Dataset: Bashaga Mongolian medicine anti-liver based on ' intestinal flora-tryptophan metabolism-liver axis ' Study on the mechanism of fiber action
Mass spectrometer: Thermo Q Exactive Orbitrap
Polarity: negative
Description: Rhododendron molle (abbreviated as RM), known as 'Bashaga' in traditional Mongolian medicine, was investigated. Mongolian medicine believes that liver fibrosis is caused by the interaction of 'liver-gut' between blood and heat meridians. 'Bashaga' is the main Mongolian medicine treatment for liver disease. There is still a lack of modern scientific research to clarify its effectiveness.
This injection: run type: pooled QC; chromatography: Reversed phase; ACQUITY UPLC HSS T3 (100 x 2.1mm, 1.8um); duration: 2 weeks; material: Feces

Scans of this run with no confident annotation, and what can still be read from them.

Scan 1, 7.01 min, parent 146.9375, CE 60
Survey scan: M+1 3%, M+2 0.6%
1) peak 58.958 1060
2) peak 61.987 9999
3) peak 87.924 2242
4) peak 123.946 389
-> Reads as inorganic or metal-containing ion. Estimated probability 0.80.

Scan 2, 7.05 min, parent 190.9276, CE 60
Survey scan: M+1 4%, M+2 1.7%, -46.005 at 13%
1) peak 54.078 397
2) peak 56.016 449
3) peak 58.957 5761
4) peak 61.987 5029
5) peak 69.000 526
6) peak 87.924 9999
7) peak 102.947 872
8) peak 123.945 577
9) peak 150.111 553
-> Reads as inorganic or metal-containing ion. Estimated probability 0.80.

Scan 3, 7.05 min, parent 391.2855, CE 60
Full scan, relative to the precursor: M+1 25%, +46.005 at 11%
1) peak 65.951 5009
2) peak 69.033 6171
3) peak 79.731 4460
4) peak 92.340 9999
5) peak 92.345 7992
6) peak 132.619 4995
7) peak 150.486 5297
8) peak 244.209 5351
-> Best ion formula, uncertain: C24H39O4-. Some main peaks are unassigned, so the spectrum may be mixed.

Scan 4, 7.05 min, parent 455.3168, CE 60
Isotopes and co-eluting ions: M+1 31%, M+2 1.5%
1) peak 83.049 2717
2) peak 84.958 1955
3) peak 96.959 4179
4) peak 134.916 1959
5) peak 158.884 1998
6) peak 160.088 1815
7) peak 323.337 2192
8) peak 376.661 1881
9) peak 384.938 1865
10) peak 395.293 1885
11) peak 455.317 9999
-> Best ion formula, uncertain: C29H43O4-. Another ion of the same compound would help confirm this.

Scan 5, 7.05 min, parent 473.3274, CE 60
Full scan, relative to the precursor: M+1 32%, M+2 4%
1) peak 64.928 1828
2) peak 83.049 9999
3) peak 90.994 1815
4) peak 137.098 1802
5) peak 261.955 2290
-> The ion is C29H45O5-.

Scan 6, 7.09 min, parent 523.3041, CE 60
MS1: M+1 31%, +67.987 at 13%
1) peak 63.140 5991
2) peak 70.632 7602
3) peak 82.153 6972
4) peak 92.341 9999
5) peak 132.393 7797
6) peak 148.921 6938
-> Best ion formula, uncertain: C25H48O9P-. A better scan would help confirm this. Some main peaks are unassigned, so the spectrum may be mixed.

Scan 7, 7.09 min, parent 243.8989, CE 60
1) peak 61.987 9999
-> Reads as inorganic or metal-containing ion. A better scan would help confirm this. Estimated probability 0.78.

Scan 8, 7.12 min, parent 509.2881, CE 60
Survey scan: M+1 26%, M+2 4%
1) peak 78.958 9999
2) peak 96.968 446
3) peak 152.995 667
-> Best ion formula, uncertain: C24H46O9P-. A better scan would help confirm this.

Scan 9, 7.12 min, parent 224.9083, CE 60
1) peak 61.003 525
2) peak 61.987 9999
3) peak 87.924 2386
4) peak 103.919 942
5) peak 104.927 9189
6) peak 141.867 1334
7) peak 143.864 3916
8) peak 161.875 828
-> Reads as inorganic or metal-containing ion. Estimated probability 0.80.

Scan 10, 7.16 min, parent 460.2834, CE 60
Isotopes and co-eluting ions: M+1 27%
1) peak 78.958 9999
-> Best ion formula, uncertain: C23H43NO6P-. A better scan would help confirm this.

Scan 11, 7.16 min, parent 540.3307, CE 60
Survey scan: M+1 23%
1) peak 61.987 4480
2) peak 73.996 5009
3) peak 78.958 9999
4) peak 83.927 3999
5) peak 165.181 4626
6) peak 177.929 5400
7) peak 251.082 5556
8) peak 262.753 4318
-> Best ion formula, uncertain: C25H51NO9P-. A better scan would help confirm this. Some main peaks are unassigned, so the spectrum may be mixed.

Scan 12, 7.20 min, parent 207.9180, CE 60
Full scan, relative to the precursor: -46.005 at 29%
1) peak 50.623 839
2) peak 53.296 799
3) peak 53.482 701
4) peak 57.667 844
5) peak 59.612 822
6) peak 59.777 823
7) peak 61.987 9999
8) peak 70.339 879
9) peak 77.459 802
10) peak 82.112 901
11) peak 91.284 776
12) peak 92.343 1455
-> Reads as inorganic or metal-containing ion. A better scan would help confirm this. Estimated probability 0.78.

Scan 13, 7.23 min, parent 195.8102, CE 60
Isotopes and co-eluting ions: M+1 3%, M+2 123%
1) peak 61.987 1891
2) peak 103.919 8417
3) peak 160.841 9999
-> Reads as inorganic or metal-containing ion. A better scan would help confirm this. Estimated probability 0.78.

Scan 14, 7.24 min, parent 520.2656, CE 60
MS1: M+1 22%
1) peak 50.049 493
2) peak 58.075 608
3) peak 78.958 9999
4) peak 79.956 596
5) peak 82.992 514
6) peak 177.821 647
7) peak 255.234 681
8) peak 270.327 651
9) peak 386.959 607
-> Best ion formula, uncertain: C22H44NNaO9P-. Another ion of the same compound would help confirm this.

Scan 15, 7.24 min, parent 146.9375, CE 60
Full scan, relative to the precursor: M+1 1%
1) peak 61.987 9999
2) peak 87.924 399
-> Reads as inorganic or metal-containing ion. Estimated probability 0.80.

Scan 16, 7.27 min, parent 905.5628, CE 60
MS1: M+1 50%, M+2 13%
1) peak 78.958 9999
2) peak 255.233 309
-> The ion is C42H87N2O14P2-. Another ion of the same compound would help confirm this.

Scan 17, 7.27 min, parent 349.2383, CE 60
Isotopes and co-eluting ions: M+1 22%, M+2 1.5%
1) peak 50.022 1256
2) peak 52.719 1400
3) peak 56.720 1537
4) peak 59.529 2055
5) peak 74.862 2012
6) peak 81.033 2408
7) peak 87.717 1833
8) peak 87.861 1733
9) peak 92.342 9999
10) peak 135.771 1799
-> The ion is C21H33O4-. A better scan would help confirm this. Some main peaks are unassigned, so the spectrum may be mixed.

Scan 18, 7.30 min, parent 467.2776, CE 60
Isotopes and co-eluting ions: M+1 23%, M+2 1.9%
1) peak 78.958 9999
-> Best ion formula, uncertain: C22H44O8P-. A better scan would help confirm this.

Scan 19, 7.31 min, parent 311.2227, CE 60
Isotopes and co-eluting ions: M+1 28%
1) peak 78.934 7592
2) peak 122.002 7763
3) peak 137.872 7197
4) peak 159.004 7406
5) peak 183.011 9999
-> Best ion formula, uncertain: C18H31O4-. A better scan would help confirm this. Some main peaks are unassigned, so the spectrum may be mixed.
